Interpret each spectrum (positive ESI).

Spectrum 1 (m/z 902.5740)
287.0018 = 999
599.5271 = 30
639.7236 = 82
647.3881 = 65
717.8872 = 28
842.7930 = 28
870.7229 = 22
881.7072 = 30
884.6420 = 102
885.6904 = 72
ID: Tentatively the lipid PI 38:5 (C47H81O13P, [M+NH4]+). tR 45.3 min.

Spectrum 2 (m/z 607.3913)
439.2027 = 50 [C26H32O4P+]
495.2645 = 999 [C30H40O4P+]
551.3276 = 653 [C34H48O4P+]
607.3899 = 125 [C38H56O4P+ precursor]
ID: Tentative composition C38H56O4P+. tR 45.7 min.
Possible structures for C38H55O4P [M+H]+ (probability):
  14% CC(C)(C)c1ccc(OP(=O)(Oc2ccc(C(C)(C)C)cc2C(C)(C)C)Oc2ccc(C(C)(C)C)cc2C(C)(C)C)cc1 (in silico)
  86% other

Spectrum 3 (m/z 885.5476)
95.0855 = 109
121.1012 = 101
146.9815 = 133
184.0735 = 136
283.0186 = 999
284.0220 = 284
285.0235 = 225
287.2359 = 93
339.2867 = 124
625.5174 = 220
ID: Tentative composition C47H82O13P+. tR 46.7 min.

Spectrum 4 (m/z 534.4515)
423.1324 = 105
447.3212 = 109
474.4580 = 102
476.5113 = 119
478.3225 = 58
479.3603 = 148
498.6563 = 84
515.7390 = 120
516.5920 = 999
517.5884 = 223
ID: Tentative composition C33H60NO4+. This scan alone may not settle the call. tR 46.5 min.

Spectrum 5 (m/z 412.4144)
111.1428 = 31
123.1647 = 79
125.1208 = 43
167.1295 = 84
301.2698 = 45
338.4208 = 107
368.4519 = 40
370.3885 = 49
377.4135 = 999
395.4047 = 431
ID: Tentative composition C26H54NO2+. Some main peaks are unassigned, so the spectrum may be mixed. tR 45.9 min.

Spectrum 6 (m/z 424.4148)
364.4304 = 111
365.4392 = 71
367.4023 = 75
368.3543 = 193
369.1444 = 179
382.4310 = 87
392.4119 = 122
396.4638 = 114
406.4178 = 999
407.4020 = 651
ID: Tentative composition C27H54NO2+. Some main peaks are unassigned, so the spectrum may be mixed. tR 47.0 min.

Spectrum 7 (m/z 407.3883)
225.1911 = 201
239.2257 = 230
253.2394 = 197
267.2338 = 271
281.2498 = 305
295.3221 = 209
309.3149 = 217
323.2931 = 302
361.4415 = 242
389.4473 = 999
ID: Composition C27H51O2+; not identified further. This scan alone may not settle the call. Some main peaks are unassigned, so the spectrum may be mixed. tR 46.2 min.

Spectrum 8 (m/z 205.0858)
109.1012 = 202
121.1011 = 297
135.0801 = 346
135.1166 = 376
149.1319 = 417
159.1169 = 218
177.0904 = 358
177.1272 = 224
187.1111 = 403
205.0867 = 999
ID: Composition C12H13O3+; not identified further. tR 44.0 min.

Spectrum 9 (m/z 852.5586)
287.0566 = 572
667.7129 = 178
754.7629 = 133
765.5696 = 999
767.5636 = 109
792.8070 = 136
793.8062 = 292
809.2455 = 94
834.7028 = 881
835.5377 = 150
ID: Tentative composition C43H83NO13P+. Another ion of the same compound would help confirm this. tR 44.1 min.

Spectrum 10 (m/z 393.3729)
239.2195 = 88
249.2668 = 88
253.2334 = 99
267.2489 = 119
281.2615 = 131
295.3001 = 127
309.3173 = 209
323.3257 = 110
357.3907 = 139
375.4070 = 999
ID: Tentative composition C26H49O2+. This scan alone may not settle the call. Some main peaks are unassigned, so the spectrum may be mixed. tR 44.7 min.

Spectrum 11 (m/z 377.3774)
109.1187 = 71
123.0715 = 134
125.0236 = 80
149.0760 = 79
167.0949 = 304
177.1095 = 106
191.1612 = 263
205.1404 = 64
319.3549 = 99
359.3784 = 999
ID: Tentative composition C26H49O+. This scan alone may not settle the call. Some main peaks are unassigned, so the spectrum may be mixed. tR 46.9 min.

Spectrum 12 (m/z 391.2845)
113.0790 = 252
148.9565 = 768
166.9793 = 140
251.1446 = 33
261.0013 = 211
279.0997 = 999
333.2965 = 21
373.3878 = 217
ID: Tentative composition C24H39O4+. This scan alone may not settle the call. Some main peaks are unassigned, so the spectrum may be mixed. tR 46.3 min.

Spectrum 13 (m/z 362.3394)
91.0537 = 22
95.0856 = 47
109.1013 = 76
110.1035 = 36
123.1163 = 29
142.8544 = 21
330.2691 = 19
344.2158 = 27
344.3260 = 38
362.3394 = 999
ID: Tentative composition C24H44NO+. This scan alone may not settle the call. tR 46.6 min.

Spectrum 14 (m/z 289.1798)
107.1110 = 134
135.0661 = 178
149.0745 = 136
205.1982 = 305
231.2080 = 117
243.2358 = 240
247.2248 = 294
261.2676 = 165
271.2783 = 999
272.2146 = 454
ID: Tentative composition C18H25O3+. This scan alone may not settle the call. Some main peaks are unassigned, so the spectrum may be mixed. tR 46.2 min.

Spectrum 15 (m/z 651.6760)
91.0542 = 32
95.0857 = 32
121.0646 = 210 [C8H9O+]
149.0958 = 999 [C10H13O+]
177.0907 = 125
184.0730 = 31
307.1082 = 50
326.3400 = 32
363.1711 = 265
419.2343 = 54
ID: Tentative composition C42H87N2O2+. tR 44.5 min.

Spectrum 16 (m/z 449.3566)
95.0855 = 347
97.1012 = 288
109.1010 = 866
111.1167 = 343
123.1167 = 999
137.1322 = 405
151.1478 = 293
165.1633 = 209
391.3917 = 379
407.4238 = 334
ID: Low-mass fragments fit 165.1633 C12H21+, 151.1478 C11H19+, 137.1322 C10H17+, 123.1167 C9H15+, 111.1167 C8H15+, 109.1010 C8H13+, 97.1012 C7H13+, 95.0855 C7H11+. tR 44.7 min.

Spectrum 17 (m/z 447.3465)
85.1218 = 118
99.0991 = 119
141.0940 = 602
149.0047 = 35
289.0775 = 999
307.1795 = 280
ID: Tentative composition C28H47O4+. Some main peaks are unassigned, so the spectrum may be mixed. tR 45.9 min.

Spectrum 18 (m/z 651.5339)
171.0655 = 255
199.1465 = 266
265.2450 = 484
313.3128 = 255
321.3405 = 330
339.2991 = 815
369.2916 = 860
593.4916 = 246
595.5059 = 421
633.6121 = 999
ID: Tentative composition C43H71O4+. This scan alone may not settle the call. tR 46.4 min.

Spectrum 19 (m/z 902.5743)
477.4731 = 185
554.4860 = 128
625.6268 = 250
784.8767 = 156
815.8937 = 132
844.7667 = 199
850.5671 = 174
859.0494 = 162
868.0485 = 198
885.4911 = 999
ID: Tentative composition C47H85NO13P+. Some main peaks are unassigned, so the spectrum may be mixed. tR 46.3 min.

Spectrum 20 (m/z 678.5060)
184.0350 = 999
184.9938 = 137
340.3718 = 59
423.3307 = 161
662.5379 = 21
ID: Tentative composition C36H73NO8P+. This scan alone may not settle the call. tR 45.8 min.

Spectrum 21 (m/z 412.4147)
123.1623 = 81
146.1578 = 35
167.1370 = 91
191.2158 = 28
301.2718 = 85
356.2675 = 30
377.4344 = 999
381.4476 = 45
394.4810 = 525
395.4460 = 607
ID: Tentative composition C26H54NO2+. Some main peaks are unassigned, so the spectrum may be mixed. tR 47.0 min.

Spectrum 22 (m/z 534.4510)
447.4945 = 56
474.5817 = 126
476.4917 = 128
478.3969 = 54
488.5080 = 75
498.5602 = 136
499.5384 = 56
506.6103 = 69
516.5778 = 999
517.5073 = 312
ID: Tentative composition C33H60NO4+. This scan alone may not settle the call. tR 45.4 min.

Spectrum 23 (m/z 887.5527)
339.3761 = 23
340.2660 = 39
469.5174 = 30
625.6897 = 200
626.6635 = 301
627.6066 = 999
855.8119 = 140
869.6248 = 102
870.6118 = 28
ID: Tentatively the lipid PI 38:5 (C47H81O13P, [M+H]+). The selected precursor is its M+2 isotope peak. tR 45.9 min.

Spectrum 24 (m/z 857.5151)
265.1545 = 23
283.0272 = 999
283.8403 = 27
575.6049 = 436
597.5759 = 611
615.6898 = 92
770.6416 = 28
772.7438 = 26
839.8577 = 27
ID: Tentative composition C43H79NaO13P+. This scan alone may not settle the call. tR 44.2 min.

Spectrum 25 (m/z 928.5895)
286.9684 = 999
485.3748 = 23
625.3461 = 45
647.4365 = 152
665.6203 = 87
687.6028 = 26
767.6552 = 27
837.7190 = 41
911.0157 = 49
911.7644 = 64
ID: Tentative composition C49H87NO13P+. tR 46.4 min.

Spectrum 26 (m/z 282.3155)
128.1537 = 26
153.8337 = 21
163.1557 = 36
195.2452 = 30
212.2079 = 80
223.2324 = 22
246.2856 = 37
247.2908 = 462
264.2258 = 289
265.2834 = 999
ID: Tentative composition C19H40N+. This scan alone may not settle the call. tR 46.8 min.

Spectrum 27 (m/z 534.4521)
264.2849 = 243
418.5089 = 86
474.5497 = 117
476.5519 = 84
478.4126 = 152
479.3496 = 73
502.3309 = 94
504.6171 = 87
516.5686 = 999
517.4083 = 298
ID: Tentative composition C33H60NO4+. This scan alone may not settle the call. tR 44.4 min.

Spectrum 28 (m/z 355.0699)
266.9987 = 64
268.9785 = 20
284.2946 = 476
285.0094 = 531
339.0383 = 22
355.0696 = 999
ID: Likely siloxane background ion. This scan alone may not settle the call. tR 43.9 min.

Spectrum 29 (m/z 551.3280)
327.0774 = 26
383.1400 = 270 [C22H24O4P+]
439.2026 = 999 [C26H32O4P+]
495.2648 = 176 [C30H40O4P+]
ID: Tentatively bis(2,4-ditert-butylphenyl) phenyl phosphate, CC(C)(C)c1ccc(OP(=O)(Oc2ccccc2)Oc2ccc(C(C)(C)C)cc2C(C)(C)C)c(C(C)(C)C)c1 or a related isomer (C34H47O4P, [M+H]+). tR 46.8 min.
Possible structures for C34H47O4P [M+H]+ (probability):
  34% bis(2,4-ditert-butylphenyl) phenyl phosphate, CC(C)(C)c1ccc(OP(=O)(Oc2ccccc2)Oc2ccc(C(C)(C)C)cc2C(C)(C)C)c(C(C)(C)C)c1
  66% other

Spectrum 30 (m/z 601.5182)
93.0698 = 143 [C7H9+]
95.0855 = 554 [C7H11+]
97.1011 = 178 [C7H13+]
109.1011 = 356 [C8H13+]
121.1010 = 245 [C9H13+]
123.1166 = 242 [C9H15+]
135.1165 = 243 [C10H15+]
263.2363 = 158 [C18H31O+]
265.2520 = 198 [C18H33O+]
601.5168 = 999 [C39H69O4+ precursor]
ID: Likely formula C39H70O5 ([M+H-H2O]+, ion C39H69O4+). tR 46.0 min.

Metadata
Species: Homo sapiens
Acquired on: LTQ Orbitrap Velos
Preparation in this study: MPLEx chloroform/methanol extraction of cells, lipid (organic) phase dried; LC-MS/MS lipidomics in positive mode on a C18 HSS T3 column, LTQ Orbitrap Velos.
This injection: method: lipidomics LC-MS/MS, HSST3 column, positive mode; time: 36 h; treatment: icMERS-CoV infection; material: primary lung fibroblasts
Data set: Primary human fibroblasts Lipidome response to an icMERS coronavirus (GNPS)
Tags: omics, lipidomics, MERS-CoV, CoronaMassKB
